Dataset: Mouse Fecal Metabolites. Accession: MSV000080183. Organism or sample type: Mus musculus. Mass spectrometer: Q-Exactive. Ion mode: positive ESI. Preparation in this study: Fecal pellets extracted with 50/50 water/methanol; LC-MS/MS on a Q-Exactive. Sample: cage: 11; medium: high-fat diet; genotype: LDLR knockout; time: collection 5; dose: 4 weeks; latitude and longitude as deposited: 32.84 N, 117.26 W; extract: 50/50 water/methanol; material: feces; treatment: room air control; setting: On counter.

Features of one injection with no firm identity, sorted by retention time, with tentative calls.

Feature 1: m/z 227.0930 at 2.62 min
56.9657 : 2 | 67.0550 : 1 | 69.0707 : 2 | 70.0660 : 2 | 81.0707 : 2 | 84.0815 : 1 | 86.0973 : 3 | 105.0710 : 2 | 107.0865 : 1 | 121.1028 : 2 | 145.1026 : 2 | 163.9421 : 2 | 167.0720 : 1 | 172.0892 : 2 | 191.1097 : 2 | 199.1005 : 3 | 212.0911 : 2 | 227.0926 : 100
Mass differences fit C2H4O2 to 167.0720. Fragments with one fitting formula: 107.0865 C8H11+, 105.0710 C8H9+, 84.0815 C5H10N+, 81.0707 C6H9+, 70.0660 C4H8N+, 69.0707 C5H9+, 67.0550 C5H7+. Often a marker: 84.0815 (lysine or pipecolate immonium), 70.0660 (proline immonium); isomers are possible. No confident formula. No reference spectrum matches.

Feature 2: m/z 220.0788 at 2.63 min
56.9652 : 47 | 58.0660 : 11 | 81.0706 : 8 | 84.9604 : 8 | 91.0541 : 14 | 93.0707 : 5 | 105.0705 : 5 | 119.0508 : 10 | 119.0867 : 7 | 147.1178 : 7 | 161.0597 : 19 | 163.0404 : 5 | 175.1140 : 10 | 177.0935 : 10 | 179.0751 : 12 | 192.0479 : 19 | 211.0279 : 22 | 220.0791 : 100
Mass differences fit C2H4 to 192.0479. Fragments with one fitting formula: 119.0867 C9H11+, 105.0705 C8H9+, 93.0707 C7H9+, 91.0541 C7H7+, 81.0706 C6H9+, 58.0660 C3H8N+. Often a marker: 91.0541 (benzyl or tropylium); isomers are possible. No confident formula. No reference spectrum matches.

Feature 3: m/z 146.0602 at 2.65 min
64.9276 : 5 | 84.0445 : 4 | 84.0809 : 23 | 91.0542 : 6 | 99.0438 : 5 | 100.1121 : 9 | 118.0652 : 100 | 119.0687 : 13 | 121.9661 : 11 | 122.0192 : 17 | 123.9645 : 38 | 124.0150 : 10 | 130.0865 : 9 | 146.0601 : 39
Ion formula C9H8NO+; adduct and structure open.
